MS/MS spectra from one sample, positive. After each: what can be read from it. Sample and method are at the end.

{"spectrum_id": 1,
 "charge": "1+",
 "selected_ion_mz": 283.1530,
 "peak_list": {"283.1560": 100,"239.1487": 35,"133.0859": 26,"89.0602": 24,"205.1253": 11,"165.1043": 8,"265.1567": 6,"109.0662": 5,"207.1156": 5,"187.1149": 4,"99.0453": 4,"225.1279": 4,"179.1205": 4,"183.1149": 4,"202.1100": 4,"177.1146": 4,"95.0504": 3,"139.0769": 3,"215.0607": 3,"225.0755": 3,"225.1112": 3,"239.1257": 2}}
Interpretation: Small ions: 133.0859 C6H13O3+, 89.0602 C4H9O2+. Commonly read as 133.0859 (polyethylene glycol unit), 89.0602 (polyethylene glycol unit), though other structures fit. RT 1.3 min.

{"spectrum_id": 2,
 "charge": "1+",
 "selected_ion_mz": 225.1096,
 "peak_list": {"225.1094": [100, "C10H18NaO4+ (precursor)"],"100.1125": 47,"209.1652": 15,"99.0445": [11, "C5H7O2+"],"207.0998": [11, "C10H16NaO3+ (loss of H2O)"],"149.0961": [10, "C10H13O+ (loss of H5NaO3)"],"111.0807": [10, "C7H11O+"],"155.0704": [9, "C8H11O3+ (loss of C2H7NaO)"],"109.0650": [9, "C7H9O+"],"181.0496": 9,"123.0804": [9, "C8H11O+"],"95.0496": [8, "C6H7O+"],"93.0703": [7, "C7H9+"],"107.0858": [7, "C8H11+"],"121.0650": [7, "C8H9O+"],"207.1411": 6,"165.0930": 6,"163.0755": 6,"209.0802": 6,"151.0757": [5, "C9H11O2+ (loss of CH7NaO2)"],"167.0724": 5,"85.0654": [5, "C5H9O+"]}}
Interpretation: Tentative composition C10H18NaO4+. RT 1.3 min.

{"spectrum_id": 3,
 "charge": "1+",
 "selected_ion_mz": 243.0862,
 "peak_list": {"155.0702": [100, "C8H11O3+ (loss of C3H4O3)"],"102.0917": 85,"181.0494": [71, "C9H9O4+ (loss of C2H6O2)"],"140.0467": [61, "C7H8O3+•"],"193.0494": [32, "C10H9O4+ (loss of CH6O2)"],"207.0648": [31, "C11H11O4+ (loss of 2 H2O)"],"243.0884": [30, "C11H15O6+ (precursor)"],"193.1386": 29,"123.1170": 27,"215.0591": 26,"225.0755": [22, "C11H13O5+ (loss of H2O)"],"95.0496": [21, "C6H7O+"],"123.0442": [20, "C7H7O2+"],"137.0595": [19, "C8H9O2+"],"165.0547": [18, "C9H9O3+ (loss of C2H6O3)"],"81.0706": [16, "C6H9+"],"195.0650": [16, "C10H11O4+ (loss of CH4O2)"],"202.1071": 14,"109.0650": [13, "C7H9O+"],"197.0835": 13,"156.0735": 12,"197.0489": 12}}
Interpretation: [M+H]+ of C11H14O6; best candidate, uncertain: 2,3-dihydroxy-1-(4-hydroxy-3,5-dimethoxyphenyl)propan-1-one, COc1cc(C(=O)C(O)CO)cc(OC)c1O. RT 1.3 min.
Chance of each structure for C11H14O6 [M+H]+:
2,3-dihydroxy-1-(4-hydroxy-3,5-dimethoxyphenyl)propan-1-one, COc1cc(C(=O)C(O)CO)cc(OC)c1O, p=0.57
methyl 2-hydroxy-2-(4-hydroxy-3,5-dimethoxyphenyl)acetate, COC(=O)C(O)c1cc(OC)c(O)c(OC)c1, p=0.04
syringylglycerol, COc1cc(C(=O)OCCO)cc(OC)c1O, p=0.03
none of these, p=0.36

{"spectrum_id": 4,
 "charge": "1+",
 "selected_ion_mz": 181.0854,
 "peak_list": {"123.0806": [100, "C8H11O+ (loss of C2H2O2)"],"113.9639": 70,"181.0880": [50, "C10H13O3+ (precursor)"],"131.9743": 32,"95.0496": [32, "C6H7O+ (loss of C4H6O2)"],"93.0704": [31, "C7H9+ (loss of C3H4O3)"],"135.0805": [27, "C9H11O+ (loss of CH2O2)"],"123.0443": [24, "C7H7O2+ (loss of C3H6O)"],"99.0445": [23, "C5H7O2+ (loss of C5H6O)"],"121.0649": [21, "C8H9O+ (loss of C2H4O2)"],"159.9691": 20,"165.0910": 19,"163.0752": [17, "C10H11O2+ (loss of H2O)"],"141.9586": 15,"107.0859": [14, "C8H11+ (loss of C2H2O3)"],"139.0753": [13, "C8H11O2+ (loss of C2H2O)"],"95.0861": [12, "C7H11+ (loss of C3H2O3)"],"109.0651": [11, "C7H9O+ (loss of C3H4O2)"],"97.0653": [10, "C6H9O+ (loss of C4H4O2)"],"111.0808": [9, "C7H11O+ (loss of C3H2O2)"],"153.0911": [9, "C9H13O2+ (loss of CO)"],"83.0497": [9, "C5H7O+ (loss of C5H6O2)"]}}
Interpretation: Tentative composition C10H13O3+. RT 1.3 min.

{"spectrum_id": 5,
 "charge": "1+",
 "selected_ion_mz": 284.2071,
 "peak_list": {"239.1485": [100, "C10H23O6+ (loss of C2H7N)"],"89.0602": [67, "C4H9O2+"],"133.0859": [58, "C6H13O3+"],"87.0446": [29, "C4H7O2+"],"240.1558": 15,"165.0568": 15,"215.0624": 13,"103.0405": 12,"99.0456": 10,"97.0658": [8, "C6H9O+"],"177.1132": 7,"225.1117": 6,"95.0499": [6, "C6H7O+"],"219.1245": 4,"109.0659": [4, "C7H9O+"],"95.0864": [4, "C7H11+"],"93.0707": [4, "C7H9+"],"107.0867": [4, "C8H11+"],"253.0871": 4,"81.0708": 4,"161.0968": 4,"165.0439": 3}}
Interpretation: Tentative composition C12H30NO6+. RT 1.2 min.
Chance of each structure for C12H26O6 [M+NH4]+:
3,6,9,12,15-Pentaoxaheptadecan-1-ol, CCOCCOCCOCCOCCOCCO, p=0.18
CCOC(COCCOCCOCCO)OCC (in silico), p=0.03
none of these, p=0.79

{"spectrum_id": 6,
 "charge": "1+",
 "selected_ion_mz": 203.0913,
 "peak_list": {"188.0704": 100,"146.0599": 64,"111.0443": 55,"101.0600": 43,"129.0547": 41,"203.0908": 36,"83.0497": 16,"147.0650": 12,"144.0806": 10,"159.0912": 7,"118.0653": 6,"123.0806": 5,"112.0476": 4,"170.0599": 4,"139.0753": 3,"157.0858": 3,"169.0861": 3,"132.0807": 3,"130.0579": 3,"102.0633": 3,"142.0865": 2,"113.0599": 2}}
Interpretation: Tentative composition C9H15O5+. RT 1.2 min.

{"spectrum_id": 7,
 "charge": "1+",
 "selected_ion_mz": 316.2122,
 "peak_list": {"316.2116": [100, "C16H30NO5+ (precursor)"],"216.1230": [84, "C10H18NO4+"],"159.0652": [21, "C7H11O4+"],"176.0917": [20, "C7H14NO4+"],"214.1436": [13, "C11H20NO3+"],"217.1264": 12,"116.0708": [11, "C5H10NO2+"],"87.0446": [10, "C4H7O2+"],"84.0814": [7, "C5H10N+"],"300.1925": 6,"85.0654": [5, "C5H9O+"],"142.1228": [5, "C8H16NO+"],"99.0445": [5, "C5H7O2+"],"115.0391": [5, "C5H7O3+"],"123.1172": [5, "C9H15+"],"102.0916": [4, "C5H12NO+"],"150.0629": 4,"175.0961": [4, "C8H15O4+"],"159.0770": 4,"254.1780": 3,"216.0936": 3,"149.0616": 3}}
Interpretation: [M+H]+ of C16H29NO5; best candidate, uncertain: COC(=O)CCC(=O)OCCN1C(C)(C)CC(O)CC1(C)C. RT 1.3 min.
Chance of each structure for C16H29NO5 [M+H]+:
COC(=O)CCC(=O)OCCN1C(C)(C)CC(O)CC1(C)C, p=0.61
C=C(CC(=O)OC)OOCCN1C(C)(C)CC(O)CC1(C)C, p=0.06
COC(=O)CCC(=O)OCCN1C(C)(C)CCC(O)C1(C)C, p=0.03
none of these, p=0.30

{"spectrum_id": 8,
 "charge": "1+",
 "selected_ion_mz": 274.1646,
 "peak_list": {"228.1593": [100, "C12H22NO3+ (loss of CH2O2)"],"274.1647": [26, "C13H24NO5+ (precursor)"],"229.1630": 16,"210.1486": [10, "C12H20NO2+ (loss of CH2O2 + H2O)"],"192.1380": [6, "C12H18NO+ (loss of CH6O4)"],"216.1263": 5,"228.1378": 5,"239.0911": 5,"124.0771": 5,"221.0843": 5,"81.0712": 4,"154.0882": 3,"95.0870": 3,"99.0454": 3,"164.1454": 3,"136.0771": 3,"111.0451": 3,"86.0976": 3,"230.1420": 3,"212.1299": 2}}
Interpretation: Tentative composition C13H24NO5+. Likely class: Carboxylic acids and derivatives. This scan alone may not settle the call. RT 1.3 min.

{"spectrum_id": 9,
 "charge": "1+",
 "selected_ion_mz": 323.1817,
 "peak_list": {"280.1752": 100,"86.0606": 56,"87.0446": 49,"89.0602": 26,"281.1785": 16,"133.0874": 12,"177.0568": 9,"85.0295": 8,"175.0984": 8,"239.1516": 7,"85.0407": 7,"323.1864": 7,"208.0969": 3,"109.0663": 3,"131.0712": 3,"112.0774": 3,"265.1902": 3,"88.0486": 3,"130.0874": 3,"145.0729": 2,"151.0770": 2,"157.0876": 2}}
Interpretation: Small ions: 89.0602 C4H9O2+, 87.0446 C4H7O2+, 86.0606 C4H8NO+. Commonly read as 89.0602 (polyethylene glycol unit), though other structures fit. Candidate ion formulas, none certain: C13H27N2O7+, score 0.13. RT 1.3 min.

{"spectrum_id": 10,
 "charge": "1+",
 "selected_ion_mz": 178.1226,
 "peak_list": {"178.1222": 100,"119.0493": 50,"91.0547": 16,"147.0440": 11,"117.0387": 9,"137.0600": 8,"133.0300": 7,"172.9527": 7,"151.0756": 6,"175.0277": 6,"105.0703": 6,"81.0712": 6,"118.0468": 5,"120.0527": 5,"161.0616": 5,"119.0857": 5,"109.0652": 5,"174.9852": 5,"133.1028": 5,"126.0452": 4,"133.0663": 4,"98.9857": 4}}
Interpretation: The ion is C11H16NO+. RT 1.2 min.

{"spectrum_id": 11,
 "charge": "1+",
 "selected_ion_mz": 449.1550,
 "peak_list": {"147.0764": [100, "C5H11N2O3+"],"303.0857": 72,"130.0499": [65, "C5H8NO3+"],"151.0409": 34,"84.0448": [15, "C4H6NO+"],"304.0896": 14,"123.0455": 8,"139.0398": [5, "C7H7O3+"],"181.0509": 4,"148.0806": 4,"101.0721": 4,"163.0405": 3,"165.0561": 3,"85.0295": 3,"152.0434": 3,"193.0518": 2,"289.9172": 2,"131.0546": 2}}
Interpretation: Likely formula C21H24N2O9 ([M+H]+, ion C21H25N2O9+). RT 1.2 min.
Chance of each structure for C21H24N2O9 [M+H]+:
NC(=O)CCC(NCc1c(O)cc(O)c2c1OC(c1ccc(O)c(O)c1)C(O)C2)C(=O)O (in silico), p=0.15
none of these, p=0.85

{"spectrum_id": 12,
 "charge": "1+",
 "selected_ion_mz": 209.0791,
 "peak_list": {"89.0602": [100, "C4H9O2+"],"149.0597": [75, "C9H9O2+ (loss of H5NaO2)"],"209.0785": [74, "C9H14NaO4+ (precursor)"],"121.0651": [38, "C8H9O+ (loss of CH5NaO3)"],"105.0337": [34, "C7H5O+"],"136.0757": 33,"151.0751": [33, "C9H11O2+ (loss of H3NaO2)"],"148.1122": 29,"133.0860": [25, "C6H13O3+ (loss of C3HNaO)"],"109.0652": [25, "C7H9O+"],"99.0443": [25, "C5H7O2+"],"123.0806": [22, "C8H11O+ (loss of CH3NaO3)"],"95.0495": [21, "C6H7O+"],"93.0703": [19, "C7H9+"],"164.0727": 19,"95.0862": [17, "C7H11+"],"149.0978": 15,"107.0859": [15, "C8H11+"],"177.0549": 14,"151.1120": 14,"165.0542": 14,"191.1065": 13}}
Interpretation: Tentative composition C9H14NaO4+. This spectrum alone may not be enough to confirm it. RT 1.2 min.

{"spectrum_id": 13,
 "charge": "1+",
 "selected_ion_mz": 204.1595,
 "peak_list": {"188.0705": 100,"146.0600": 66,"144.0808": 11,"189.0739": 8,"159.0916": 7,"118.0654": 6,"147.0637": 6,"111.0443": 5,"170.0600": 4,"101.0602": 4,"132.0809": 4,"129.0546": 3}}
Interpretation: Tentative composition C10H22NO3+. This spectrum alone may not be enough to confirm it. Some main peaks are unassigned, so the spectrum may be mixed. RT 1.2 min.

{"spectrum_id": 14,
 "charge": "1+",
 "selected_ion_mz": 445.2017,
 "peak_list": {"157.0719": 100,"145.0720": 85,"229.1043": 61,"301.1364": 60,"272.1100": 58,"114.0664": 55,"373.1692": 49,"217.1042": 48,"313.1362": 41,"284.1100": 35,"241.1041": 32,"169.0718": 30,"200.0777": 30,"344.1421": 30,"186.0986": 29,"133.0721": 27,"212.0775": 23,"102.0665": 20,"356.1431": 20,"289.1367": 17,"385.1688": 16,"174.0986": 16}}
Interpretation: Small ions: 114.0664 C4H8N3O+, 102.0665 C3H8N3O+. RT 1.3 min.

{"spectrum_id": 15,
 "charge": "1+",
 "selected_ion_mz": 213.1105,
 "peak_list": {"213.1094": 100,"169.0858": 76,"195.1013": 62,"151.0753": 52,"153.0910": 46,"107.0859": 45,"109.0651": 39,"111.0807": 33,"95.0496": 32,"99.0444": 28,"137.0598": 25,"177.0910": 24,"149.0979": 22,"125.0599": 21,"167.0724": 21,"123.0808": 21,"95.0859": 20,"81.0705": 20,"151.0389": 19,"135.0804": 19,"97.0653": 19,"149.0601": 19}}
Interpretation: Tentative composition C9H18NaO4+. This spectrum alone may not be enough to confirm it. RT 1.3 min.

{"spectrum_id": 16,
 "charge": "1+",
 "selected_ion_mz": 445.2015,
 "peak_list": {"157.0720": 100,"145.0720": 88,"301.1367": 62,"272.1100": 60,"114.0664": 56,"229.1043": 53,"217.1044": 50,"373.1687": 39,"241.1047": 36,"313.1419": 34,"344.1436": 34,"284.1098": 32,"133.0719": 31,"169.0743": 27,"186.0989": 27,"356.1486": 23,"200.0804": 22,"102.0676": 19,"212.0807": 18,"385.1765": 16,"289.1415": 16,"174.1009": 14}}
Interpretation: Small ions: 114.0664 C4H8N3O+. Candidate ion formulas, none certain: C21H29N6O3S+, score 0.10. RT 1.2 min.

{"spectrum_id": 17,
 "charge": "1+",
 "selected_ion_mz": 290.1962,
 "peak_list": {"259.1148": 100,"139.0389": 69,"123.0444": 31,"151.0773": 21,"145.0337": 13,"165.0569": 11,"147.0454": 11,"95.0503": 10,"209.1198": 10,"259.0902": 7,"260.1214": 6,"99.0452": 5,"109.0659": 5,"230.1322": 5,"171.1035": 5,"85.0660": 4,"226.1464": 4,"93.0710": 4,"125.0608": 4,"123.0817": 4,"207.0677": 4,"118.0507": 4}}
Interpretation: Tentative composition C14H28NO5+. This ion alone may not settle the call. Some main peaks are unassigned, so the spectrum may be mixed. RT 1.2 min.

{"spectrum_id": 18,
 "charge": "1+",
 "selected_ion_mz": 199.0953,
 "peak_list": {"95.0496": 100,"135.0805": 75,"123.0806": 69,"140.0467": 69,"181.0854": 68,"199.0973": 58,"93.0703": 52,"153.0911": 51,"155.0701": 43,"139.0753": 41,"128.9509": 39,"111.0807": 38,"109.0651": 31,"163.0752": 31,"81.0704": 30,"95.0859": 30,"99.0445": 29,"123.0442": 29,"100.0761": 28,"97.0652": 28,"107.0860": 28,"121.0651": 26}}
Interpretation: Neutral losses: H2O to 181.0854, CH2O2 to 153.0911, C2H4O2 to 139.0753, CH2O2 + H2O to 135.0805. Small ions: 155.0701 C8H11O3+, 135.0805 C9H11O+, 123.0806 C8H11O+, 123.0442 C7H7O2+, 121.0651 C8H9O+, 111.0807 C7H11O+, 109.0651 C7H9O+, 107.0860 C8H11+, 99.0445 C5H7O2+, 97.0652 C6H9O+, 95.0859 C7H11+, 95.0496 C6H7O+, 93.0703 C7H9+, 81.0704 C6H9+. RT 1.2 min.

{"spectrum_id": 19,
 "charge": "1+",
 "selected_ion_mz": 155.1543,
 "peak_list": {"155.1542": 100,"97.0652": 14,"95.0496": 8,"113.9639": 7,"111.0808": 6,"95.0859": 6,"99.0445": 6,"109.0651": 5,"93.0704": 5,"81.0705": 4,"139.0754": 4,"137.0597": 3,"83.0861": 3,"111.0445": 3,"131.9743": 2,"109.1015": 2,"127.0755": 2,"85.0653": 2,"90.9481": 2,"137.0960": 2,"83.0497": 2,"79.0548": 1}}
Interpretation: Small ions: 109.1015 C8H13+, 95.0859 C7H11+, 83.0861 C6H11+, 81.0705 C6H9+. RT 1.3 min.

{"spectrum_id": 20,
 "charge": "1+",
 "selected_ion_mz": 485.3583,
 "peak_list": {"485.3578": [100, "C26H49N2O6+ (precursor)"],"102.0917": [98, "C5H12NO+"],"184.1695": [30, "C11H22NO+"],"302.1950": 12,"128.1087": 8,"202.1099": 8,"123.1183": 8,"84.0819": [7, "C5H10N+"],"140.0696": 4,"385.2742": 4,"185.1748": 4,"81.0710": 3,"103.0957": 3,"271.1176": 3,"343.1546": 2,"203.2584": 2,"415.1825": 2}}
Interpretation: Likely formula C26H48N2O6 ([M+H]+, ion C26H49N2O6+). This scan alone may not settle the call. RT 1.2 min.
Chance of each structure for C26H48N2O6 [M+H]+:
CC1(C)CC(OC(=O)CCC(=O)OC2CC(C)(C)N(CCO)C(C)(C)C2)CC(C)(C)N1CCO, p=0.18
none of these, p=0.82

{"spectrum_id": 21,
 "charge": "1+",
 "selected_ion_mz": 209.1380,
 "peak_list": {"89.0602": [100, "C4H9O2+"],"149.0597": 66,"105.0338": 31,"133.0859": [29, "C6H13O3+ (loss of C3H8O2)"],"151.0753": 26,"148.1119": 26,"121.0650": [24, "C8H9O+ (loss of CH12O4)"],"109.0650": [23, "C7H9O+"],"123.0806": [21, "C8H11O+ (loss of CH10O4)"],"136.0756": 21,"99.0444": [17, "C5H7O2+"],"135.0807": 16,"95.0495": [16, "C6H7O+"],"151.1117": 15,"93.0703": [15, "C7H9+"],"103.0756": [14, "C5H11O2+"],"87.0445": [14, "C4H7O2+"],"133.1011": 13,"95.0860": [13, "C7H11+"],"149.0958": 12,"105.0703": [12, "C8H9+"],"107.0858": [11, "C8H11+"]}}
Interpretation: [M+H]+ of C9H20O5; best candidate, uncertain: COCCOCCOCCOCCO. RT 1.2 min.
Chance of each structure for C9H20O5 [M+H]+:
COCCOCCOCCOCCO, p=0.52
none of these, p=0.48

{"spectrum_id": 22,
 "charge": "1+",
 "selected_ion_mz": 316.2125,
 "peak_list": {"316.2115": [100, "C16H30NO5+ (precursor)"],"216.1228": [84, "C10H18NO4+"],"159.0650": [21, "C7H11O4+"],"176.0940": 18,"87.0446": [16, "C4H7O2+"],"217.1262": 10,"84.0813": [6, "C5H10N+"],"85.0653": [5, "C5H9O+"],"99.0444": [5, "C5H7O2+"],"102.0918": [5, "C5H12NO+"],"115.0392": [5, "C5H7O3+"],"150.0627": 4,"149.0615": 4,"175.0983": 4,"141.0927": 3,"144.0673": 3,"86.0977": 3,"216.0935": 3,"123.1180": 3}}
Interpretation: [M+H]+ of C16H29NO5; best candidate, uncertain: COC(=O)CCC(=O)OCCN1C(C)(C)CC(O)CC1(C)C. RT 1.2 min.
Chance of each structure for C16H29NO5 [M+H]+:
COC(=O)CCC(=O)OCCN1C(C)(C)CC(O)CC1(C)C, p=0.63
C=C(CC(=O)OC)OOCCN1C(C)(C)CC(O)CC1(C)C, p=0.06
COC(=O)CCC(=O)OCCN1C(C)(C)CCC(O)C1(C)C, p=0.03
none of these, p=0.28

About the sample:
Source given for the study: environmental samples
Acquired on: Q-Exactive
Preparation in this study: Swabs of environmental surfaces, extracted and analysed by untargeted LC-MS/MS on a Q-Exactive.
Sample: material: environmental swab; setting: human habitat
Data set: MS Human Habitat Group 2
Keywords: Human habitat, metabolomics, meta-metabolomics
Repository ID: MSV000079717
